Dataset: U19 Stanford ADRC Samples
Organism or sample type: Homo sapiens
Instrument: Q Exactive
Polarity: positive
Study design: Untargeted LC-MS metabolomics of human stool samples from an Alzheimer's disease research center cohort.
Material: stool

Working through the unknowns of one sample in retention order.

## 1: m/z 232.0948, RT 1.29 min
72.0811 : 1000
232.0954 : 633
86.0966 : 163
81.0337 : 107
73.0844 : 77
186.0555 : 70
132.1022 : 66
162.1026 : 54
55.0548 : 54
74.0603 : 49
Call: Ion formula probably C11H15NNaO3+. A better scan would help confirm this. Estimated probability 0.84.
Assigned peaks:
55.0548: C4H7+
72.0811: C4H10N+
74.0603: C3H8NO+
81.0337: C5H5O+
86.0966: C5H12N+
232.0954: C11H15NNaO3+ precursor
Possible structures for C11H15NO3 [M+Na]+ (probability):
p-Lactophenetide, CCOc1ccc(NC(=O)C(C)O)cc1 (0.18)
something else (0.82)

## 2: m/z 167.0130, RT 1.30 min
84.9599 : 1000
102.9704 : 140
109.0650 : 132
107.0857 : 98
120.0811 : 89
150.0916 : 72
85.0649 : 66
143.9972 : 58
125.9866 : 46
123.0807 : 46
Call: Likely calcium adduct ion: CaC5H7N2O2+. Estimated probability 0.54.

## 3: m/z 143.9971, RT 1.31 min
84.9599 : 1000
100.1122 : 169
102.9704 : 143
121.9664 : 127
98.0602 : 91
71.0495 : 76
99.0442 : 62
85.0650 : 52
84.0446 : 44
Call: Unknown.

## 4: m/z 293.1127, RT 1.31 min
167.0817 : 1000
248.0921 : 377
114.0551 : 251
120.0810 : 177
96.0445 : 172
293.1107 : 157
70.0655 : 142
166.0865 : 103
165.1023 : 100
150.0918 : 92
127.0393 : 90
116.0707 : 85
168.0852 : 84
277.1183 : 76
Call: C14H17N2O5+; most likely C14H16N2O5 as [M+H]+. No structure assigned. Estimated probability 0.85.
Assigned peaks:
70.0655: C4H8N+
96.0445: C5H6NO+
114.0551: C5H8NO2+
116.0707: C5H10NO2+
120.0810: C8H10N+
127.0393: C6H7O3+
150.0918: C9H12NO+
165.1023: C9H13N2O+
166.0865: C9H12NO2+
167.0817: C8H11N2O2+
248.0921: C13H14NO4+
293.1107: C14H17N2O5+ precursor

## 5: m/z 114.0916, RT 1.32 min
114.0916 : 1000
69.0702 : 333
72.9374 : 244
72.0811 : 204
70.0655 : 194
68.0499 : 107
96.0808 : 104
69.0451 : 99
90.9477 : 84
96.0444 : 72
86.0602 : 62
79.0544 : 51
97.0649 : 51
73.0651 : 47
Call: C6H12NO+; most likely C6H11NO as [M+H]+. No structure assigned. Estimated probability 0.79.
Assigned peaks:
68.0499: C4H6N+
69.0702: C5H9+
70.0655: C4H8N+
72.0811: C4H10N+
73.0651: C4H9O+
79.0544: C6H7+
86.0602: C4H8NO+
96.0808: C6H10N+
97.0649: C6H9O+
114.0916: C6H12NO+ precursor
Possible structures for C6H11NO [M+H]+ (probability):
Caprolactam, OC1=NCCCCC1 (0.26)
3-iminohexan-2-one, CCCC(=N)C(C)=O (0.05)
something else (0.69)

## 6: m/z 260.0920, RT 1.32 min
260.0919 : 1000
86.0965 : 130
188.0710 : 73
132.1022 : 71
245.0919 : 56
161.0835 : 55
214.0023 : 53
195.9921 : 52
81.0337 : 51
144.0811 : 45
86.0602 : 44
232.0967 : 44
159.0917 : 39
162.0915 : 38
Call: Ion formula probably C14H14NO4+. Estimated probability 0.60.
Assigned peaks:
81.0337: C5H5O+
86.0602: C4H8NO+
144.0811: C10H10N+
161.0835: C10H11NO+•
162.0915: C10H12NO+
188.0710: C11H10NO2+
232.0967: C13H14NO3+
260.0919: C14H14NO4+ precursor

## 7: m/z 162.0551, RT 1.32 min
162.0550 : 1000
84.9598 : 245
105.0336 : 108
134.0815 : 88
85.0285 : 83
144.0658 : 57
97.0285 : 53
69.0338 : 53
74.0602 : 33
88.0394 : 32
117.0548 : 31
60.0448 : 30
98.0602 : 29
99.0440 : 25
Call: Ion formula probably C9H8NO2+.

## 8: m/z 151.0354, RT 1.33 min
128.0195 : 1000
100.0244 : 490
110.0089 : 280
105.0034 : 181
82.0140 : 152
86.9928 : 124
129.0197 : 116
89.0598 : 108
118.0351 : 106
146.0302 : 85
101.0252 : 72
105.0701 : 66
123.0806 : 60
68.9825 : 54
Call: Likely magnesium adduct ion: MgC5H7N2O2+. Estimated probability 0.79.

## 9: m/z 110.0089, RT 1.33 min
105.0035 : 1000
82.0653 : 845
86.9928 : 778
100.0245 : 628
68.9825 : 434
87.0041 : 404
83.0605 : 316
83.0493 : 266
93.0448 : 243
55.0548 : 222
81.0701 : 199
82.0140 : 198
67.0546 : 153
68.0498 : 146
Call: Likely magnesium adduct ion: MgC3H4NO2+. Estimated probability 0.79.

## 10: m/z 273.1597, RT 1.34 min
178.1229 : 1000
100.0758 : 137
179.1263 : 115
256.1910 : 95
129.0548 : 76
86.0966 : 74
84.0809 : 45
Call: Ion formula probably C16H21N2O2+. Estimated probability 0.54.
Assigned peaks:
84.0809: C5H10N+
86.0966: C5H12N+
100.0758: C5H10NO+
178.1229: C11H16NO+

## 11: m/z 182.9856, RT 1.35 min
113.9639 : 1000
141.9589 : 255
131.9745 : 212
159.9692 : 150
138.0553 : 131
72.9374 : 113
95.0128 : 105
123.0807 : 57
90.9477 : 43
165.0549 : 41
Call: Likely inorganic or metal-containing ion. Estimated probability 0.80.

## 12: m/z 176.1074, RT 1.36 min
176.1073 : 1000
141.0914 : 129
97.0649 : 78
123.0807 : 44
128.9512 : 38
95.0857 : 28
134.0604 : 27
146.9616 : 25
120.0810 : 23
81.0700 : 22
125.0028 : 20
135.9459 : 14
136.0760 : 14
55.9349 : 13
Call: Mass differences fit C3H6 to 134.0604. Small ions: 136.0760 C8H10NO+, 123.0807 C8H11O+, 120.0810 C8H10N+, 97.0649 C6H9O+, 95.0857 C7H11+, 81.0700 C6H9+.

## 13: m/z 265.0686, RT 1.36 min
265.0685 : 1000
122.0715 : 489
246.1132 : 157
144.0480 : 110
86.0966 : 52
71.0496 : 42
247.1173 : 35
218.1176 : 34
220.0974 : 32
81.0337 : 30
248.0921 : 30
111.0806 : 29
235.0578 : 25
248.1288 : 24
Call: Small ions: 122.0715 C6H8N3+, 111.0806 C7H11O+, 86.0966 C5H12N+, 81.0337 C5H5O+, 71.0496 C4H7O+.

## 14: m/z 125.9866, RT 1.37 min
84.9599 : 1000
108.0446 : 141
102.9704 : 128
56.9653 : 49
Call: Likely calcium adduct ion: CaC3H4NO2+. Estimated probability 0.65.

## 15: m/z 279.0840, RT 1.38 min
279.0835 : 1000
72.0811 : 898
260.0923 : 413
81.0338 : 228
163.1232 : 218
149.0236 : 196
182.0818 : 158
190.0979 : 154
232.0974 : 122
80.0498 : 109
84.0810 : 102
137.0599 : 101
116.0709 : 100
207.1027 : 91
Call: Small ions: 116.0709 C5H10NO2+, 84.0810 C5H10N+, 81.0338 C5H5O+, 80.0498 C5H6N+, 72.0811 C4H10N+.

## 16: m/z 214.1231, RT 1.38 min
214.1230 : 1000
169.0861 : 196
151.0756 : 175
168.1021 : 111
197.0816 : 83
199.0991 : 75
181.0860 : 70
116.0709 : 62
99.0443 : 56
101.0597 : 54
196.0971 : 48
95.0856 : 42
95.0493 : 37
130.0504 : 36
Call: Small ions: 95.0856 C7H11+, 95.0493 C6H7O+.

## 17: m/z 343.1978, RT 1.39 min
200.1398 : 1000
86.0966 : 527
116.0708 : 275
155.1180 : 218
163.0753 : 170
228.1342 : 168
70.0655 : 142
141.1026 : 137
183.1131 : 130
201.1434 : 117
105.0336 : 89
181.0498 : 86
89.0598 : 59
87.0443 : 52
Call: Tentatively Asn-Leu-Pro, CC(C)CC(NC(=O)C(N)CC(N)=O)C(=O)N1CCCC1C(=O)O or a related isomer (C15H26N4O5, [M+H]+). Likely class: Carboxylic acids and derivatives. Estimated probability 0.52.
Assigned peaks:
70.0655: C4H8N+
86.0966: C5H12N+
87.0443: C4H7O2+
89.0598: C4H9O2+
105.0336: C7H5O+
116.0708: C5H10NO2+
141.1026: C7H13N2O+
155.1180: C8H15N2O+
163.0753: C10H11O2+
181.0498: C9H9O4+
183.1131: C9H15N2O2+
200.1398: C9H18N3O2+
228.1342: C10H18N3O3+
Possible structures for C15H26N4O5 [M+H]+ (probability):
Asn-Ile-Pro, CCC(C)C(NC(=O)C(N)CC(N)=O)C(=O)N1CCCC1C(=O)O (0.27)
Asn-Leu-Pro, CC(C)CC(NC(=O)C(N)CC(N)=O)C(=O)N1CCCC1C(=O)O (0.09)
something else (0.64)

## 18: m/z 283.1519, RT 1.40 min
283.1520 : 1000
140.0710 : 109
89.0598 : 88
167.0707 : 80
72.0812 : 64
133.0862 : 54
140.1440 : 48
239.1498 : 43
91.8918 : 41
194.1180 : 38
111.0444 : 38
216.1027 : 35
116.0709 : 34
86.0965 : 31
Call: Small ions: 140.1440 C9H18N+, 133.0862 C6H13O3+, 116.0709 C5H10NO2+, 89.0598 C4H9O2+, 86.0965 C5H12N+, 72.0812 C4H10N+.

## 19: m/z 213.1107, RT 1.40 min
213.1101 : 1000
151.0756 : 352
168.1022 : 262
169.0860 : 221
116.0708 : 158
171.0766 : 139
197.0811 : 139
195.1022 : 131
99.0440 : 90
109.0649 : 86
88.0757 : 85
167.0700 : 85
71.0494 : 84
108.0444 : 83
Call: Mass differences fit C2H6O to 167.0700. Small ions: 171.0766 C7H11N2O3+, 109.0649 C7H9O+, 99.0440 C5H7O2+, 88.0757 C4H10NO+, 71.0494 C4H7O+.

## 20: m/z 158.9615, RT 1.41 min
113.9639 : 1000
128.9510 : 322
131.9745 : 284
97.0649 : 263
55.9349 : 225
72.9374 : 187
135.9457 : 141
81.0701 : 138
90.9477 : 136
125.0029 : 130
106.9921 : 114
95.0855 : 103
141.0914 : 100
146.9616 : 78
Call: Likely inorganic or metal-containing ion. Estimated probability 0.80.

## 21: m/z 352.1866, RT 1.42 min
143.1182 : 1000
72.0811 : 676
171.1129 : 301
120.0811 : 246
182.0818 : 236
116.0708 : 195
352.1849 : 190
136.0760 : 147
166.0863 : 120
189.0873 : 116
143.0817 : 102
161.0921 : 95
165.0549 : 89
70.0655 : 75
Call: Tentatively Ala-Val-Tyr, CC(N)C(=O)NC(C(=O)NC(Cc1ccc(O)cc1)C(=O)O)C(C)C or a related isomer (C17H25N3O5, [M+H]+). Likely class: Polypeptides. Estimated probability 0.50.
Assigned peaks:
70.0655: C4H8N+
72.0811: C4H10N+
116.0708: C5H10NO2+
120.0811: C8H10N+
136.0760: C8H10NO+
143.0817: C6H11N2O2+
143.1182: C7H15N2O+
161.0921: C6H13N2O3+
165.0549: C9H9O3+
166.0863: C9H12NO2+
171.1129: C8H15N2O2+
182.0818: C9H12NO3+
189.0873: C7H13N2O4+
352.1849: C17H26N3O5+ precursor
Possible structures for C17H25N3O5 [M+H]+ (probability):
Ala-Val-Tyr, CC(N)C(=O)NC(C(=O)NC(Cc1ccc(O)cc1)C(=O)O)C(C)C (0.50)
Val-Ala-Tyr, CC(NC(=O)C(N)C(C)C)C(=O)NC(Cc1ccc(O)cc1)C(=O)O (0.10)
Gly-Leu-Tyr, CC(C)CC(NC(=O)CN)C(=O)NC(Cc1ccc(O)cc1)C(=O)O (0.08)
something else (0.32)

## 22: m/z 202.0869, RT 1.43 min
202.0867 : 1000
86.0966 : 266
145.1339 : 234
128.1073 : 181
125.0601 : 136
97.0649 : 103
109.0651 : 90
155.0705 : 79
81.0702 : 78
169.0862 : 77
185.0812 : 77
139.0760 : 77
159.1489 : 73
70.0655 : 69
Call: Small ions: 128.1073 C7H14NO+, 109.0651 C7H9O+, 81.0702 C6H9+, 70.0655 C4H8N+.

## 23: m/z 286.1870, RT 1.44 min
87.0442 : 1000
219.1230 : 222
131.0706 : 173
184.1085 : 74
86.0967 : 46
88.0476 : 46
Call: Ion formula probably C11H28NO7+. Estimated probability 0.71.
Assigned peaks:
87.0442: C4H7O2+
131.0706: C6H11O3+
219.1230: C10H19O5+
Possible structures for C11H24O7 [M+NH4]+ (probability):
COC(O)COCCOCCOCCOCCO (0.15)
something else (0.85)

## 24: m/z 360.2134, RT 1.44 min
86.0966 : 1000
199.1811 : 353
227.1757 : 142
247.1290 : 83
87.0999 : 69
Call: C16H30N3O6+; most likely C16H29N3O6 as [M+H]+. No structure assigned. Estimated probability 0.98.
Assigned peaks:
86.0966: C5H12N+
199.1811: C11H23N2O+
227.1757: C12H23N2O2+
247.1290: C10H19N2O5+
Possible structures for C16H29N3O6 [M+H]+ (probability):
Ile-Ile-Asp, CCC(C)C(N)C(=O)NC(C(=O)NC(CC(=O)O)C(=O)O)C(C)CC (0.11)
Ile-Leu-Asp, CCC(C)C(N)C(=O)NC(CC(C)C)C(=O)NC(CC(=O)O)C(=O)O (0.09)
Leu-Ile-Asp, CCC(C)C(NC(=O)C(N)CC(C)C)C(=O)NC(CC(=O)O)C(=O)O (0.08)
Leu-Leu-Asp, CC(C)CC(N)C(=O)NC(CC(C)C)C(=O)NC(CC(=O)O)C(=O)O (0.06)
something else (0.66)

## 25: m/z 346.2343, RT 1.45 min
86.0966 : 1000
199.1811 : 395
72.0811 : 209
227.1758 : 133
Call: Tentatively Leu-Leu-Thr, CC(C)CC(N)C(=O)NC(CC(C)C)C(=O)NC(C(=O)O)C(C)O or a related isomer (C16H31N3O5, [M+H]+). Likely class: Polypeptides. Estimated probability 0.50.
Assigned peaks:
72.0811: C4H10N+
86.0966: C5H12N+
199.1811: C11H23N2O+
227.1758: C12H23N2O2+

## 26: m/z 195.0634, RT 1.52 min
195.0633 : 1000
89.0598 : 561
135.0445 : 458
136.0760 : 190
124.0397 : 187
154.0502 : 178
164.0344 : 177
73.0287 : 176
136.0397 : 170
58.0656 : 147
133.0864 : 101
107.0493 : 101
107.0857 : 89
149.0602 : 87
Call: Ion formula probably C8H12NaO4+. This ion alone may not settle the call.

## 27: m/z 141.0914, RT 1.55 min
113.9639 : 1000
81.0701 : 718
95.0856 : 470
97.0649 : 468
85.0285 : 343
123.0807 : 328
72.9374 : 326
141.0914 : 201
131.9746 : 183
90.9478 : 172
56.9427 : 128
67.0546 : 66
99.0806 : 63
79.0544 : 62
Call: The ion is C8H13O2+. Estimated probability 1.00.
Assigned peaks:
67.0546: C5H7+
79.0544: C6H7+
81.0701: C6H9+
85.0285: C4H5O2+
95.0856: C7H11+
97.0649: C6H9O+
99.0806: C6H11O+
123.0807: C8H11O+
141.0914: C8H13O2+ precursor

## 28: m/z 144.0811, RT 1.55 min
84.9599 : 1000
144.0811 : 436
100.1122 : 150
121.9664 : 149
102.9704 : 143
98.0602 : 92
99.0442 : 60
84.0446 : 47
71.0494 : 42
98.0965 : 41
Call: Ion formula probably C10H10N+. A better scan would help confirm this. Much of the strong signal is not assigned to this ion.

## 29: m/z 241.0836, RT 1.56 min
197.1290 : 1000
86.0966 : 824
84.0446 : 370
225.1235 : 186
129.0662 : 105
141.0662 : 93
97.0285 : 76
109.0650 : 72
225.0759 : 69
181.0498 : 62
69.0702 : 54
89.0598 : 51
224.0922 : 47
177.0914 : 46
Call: Small ions: 141.0662 C6H9N2O2+, 129.0662 C5H9N2O2+, 109.0650 C7H9O+, 97.0285 C5H5O2+, 89.0598 C4H9O2+, 86.0966 C5H12N+, 84.0446 C4H6NO+, 69.0702 C5H9+.
